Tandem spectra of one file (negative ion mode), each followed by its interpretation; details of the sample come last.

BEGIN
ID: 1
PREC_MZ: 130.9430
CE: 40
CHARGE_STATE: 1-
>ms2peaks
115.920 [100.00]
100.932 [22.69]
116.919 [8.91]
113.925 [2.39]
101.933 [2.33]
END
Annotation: Likely inorganic or metal-containing ion. Retention 7.6 min.

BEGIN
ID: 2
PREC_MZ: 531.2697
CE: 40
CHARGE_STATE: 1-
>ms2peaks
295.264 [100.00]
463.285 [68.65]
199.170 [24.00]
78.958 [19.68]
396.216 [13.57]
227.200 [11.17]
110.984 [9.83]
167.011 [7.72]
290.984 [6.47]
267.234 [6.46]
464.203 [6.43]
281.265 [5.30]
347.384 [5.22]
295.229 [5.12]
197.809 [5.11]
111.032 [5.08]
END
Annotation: Ion C24H45NaO9P-, likely [M-H+HCOONa]- of C23H45O7P; structure open. This ion alone may not settle the call. Retention 7.6 min.
Peaks:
  78.958 O3P-
  199.170 C12H23O2-
  227.200 C14H27O2-
  267.234 C17H31O2-
  295.264 C19H35O2-

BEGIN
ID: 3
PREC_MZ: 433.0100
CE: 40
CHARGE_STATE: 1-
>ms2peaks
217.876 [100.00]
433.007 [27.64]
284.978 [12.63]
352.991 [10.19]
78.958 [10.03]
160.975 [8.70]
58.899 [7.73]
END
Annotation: Likely inorganic or metal-containing ion. The spectrum may be mixed. Retention 7.6 min.

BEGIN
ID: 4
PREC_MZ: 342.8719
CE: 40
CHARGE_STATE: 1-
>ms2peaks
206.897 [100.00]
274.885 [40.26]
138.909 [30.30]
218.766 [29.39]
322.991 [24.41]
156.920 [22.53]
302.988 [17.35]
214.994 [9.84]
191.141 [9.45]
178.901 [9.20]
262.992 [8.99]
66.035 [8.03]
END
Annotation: Likely inorganic or metal-containing ion. The spectrum may be mixed. Retention 7.6 min.

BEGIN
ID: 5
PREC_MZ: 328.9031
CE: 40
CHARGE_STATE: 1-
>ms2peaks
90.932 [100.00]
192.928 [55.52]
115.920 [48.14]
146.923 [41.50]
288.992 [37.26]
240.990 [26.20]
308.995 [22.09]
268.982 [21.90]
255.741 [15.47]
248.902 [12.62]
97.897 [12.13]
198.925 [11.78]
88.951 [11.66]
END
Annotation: Likely inorganic or metal-containing ion. The spectrum may be mixed. Retention 7.6 min.

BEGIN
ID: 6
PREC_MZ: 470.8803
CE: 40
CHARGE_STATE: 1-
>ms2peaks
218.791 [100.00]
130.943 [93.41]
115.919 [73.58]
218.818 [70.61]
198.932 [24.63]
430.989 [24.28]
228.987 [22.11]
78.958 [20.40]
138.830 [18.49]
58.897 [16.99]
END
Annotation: Likely inorganic or metal-containing ion. The spectrum may be mixed. Retention 7.6 min.

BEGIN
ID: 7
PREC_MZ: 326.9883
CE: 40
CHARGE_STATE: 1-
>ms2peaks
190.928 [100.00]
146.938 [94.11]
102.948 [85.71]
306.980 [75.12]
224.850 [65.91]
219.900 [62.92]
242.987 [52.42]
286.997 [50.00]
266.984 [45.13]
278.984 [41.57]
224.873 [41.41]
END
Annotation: Likely inorganic or metal-containing ion. The spectrum may be mixed. Retention 7.6 min.

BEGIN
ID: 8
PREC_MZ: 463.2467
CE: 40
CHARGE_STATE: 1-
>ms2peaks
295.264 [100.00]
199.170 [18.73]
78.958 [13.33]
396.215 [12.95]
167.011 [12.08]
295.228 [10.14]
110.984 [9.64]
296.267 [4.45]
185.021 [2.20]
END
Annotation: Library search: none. Formula candidates: C22H40O8P- (94% of fragment height). Top candidate: [M-H]- of C22H41O8P. Under C22H40O8P-: main product ions: 295.264 C19H35O2-, 295.228 C18H31O3-, 199.170 C12H23O2-, 167.011 C4H8O5P-, 110.984 CH4O4P-, 78.958 O3P-. The spectrum may be mixed. Retention 7.6 min.

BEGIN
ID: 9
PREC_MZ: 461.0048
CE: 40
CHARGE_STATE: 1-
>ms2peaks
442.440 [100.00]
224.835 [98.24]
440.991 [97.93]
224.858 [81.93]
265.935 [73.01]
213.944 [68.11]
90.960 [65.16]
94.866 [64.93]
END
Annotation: Likely inorganic or metal-containing ion. Retention 7.6 min.

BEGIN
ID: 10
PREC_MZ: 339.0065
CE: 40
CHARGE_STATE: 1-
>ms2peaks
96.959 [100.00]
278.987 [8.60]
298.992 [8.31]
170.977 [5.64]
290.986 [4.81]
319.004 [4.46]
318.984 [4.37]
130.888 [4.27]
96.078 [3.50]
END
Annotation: Likely inorganic or metal-containing ion. The spectrum may be mixed. Retention 7.6 min.

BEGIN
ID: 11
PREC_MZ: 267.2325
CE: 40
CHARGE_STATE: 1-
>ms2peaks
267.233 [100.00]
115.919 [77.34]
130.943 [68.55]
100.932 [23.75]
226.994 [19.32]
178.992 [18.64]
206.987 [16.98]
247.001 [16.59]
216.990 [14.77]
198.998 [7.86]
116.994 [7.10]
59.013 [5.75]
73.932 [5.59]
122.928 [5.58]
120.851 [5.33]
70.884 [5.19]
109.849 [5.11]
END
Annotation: Ion formula C17H31O2-; adduct and structure open. May be an in-source fragment. Some main peaks are unassigned, so the spectrum may be mixed. The spectrum may be mixed. Retention 7.6 min.

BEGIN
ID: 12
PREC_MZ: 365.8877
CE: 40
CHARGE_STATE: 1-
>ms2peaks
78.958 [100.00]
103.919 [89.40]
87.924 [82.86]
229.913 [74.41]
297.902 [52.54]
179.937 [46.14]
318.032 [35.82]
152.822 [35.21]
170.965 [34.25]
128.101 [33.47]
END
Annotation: Likely inorganic or metal-containing ion. Retention 7.6 min.

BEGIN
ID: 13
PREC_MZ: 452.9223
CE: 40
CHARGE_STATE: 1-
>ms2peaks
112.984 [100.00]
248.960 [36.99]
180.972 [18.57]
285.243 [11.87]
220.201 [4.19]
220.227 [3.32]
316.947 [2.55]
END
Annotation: Likely inorganic or metal-containing ion. Retention 7.6 min.

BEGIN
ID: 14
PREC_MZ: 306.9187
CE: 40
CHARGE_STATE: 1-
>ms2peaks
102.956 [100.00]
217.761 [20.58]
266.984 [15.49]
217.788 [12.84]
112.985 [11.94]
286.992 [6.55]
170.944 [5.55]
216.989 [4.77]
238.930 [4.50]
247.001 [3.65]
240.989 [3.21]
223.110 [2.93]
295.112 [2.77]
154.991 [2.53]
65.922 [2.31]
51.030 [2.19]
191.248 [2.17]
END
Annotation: Likely inorganic or metal-containing ion. Retention 7.6 min.

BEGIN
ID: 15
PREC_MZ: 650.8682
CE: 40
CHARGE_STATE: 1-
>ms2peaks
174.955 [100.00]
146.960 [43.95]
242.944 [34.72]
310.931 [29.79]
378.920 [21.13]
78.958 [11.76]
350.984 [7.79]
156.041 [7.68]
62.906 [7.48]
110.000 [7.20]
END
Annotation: Likely inorganic or metal-containing ion. Retention 7.6 min.

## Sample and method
Organism: Edwardsiella tarda
Mass spectrometer: Agilent 6470A
Treatment: exogenous L-arginine
Medium: M9 minimal medium
Strain: ATCC 15947
Time: 5 h
Material: Bacterial cells
Run details: sample source: Wild-type
Title: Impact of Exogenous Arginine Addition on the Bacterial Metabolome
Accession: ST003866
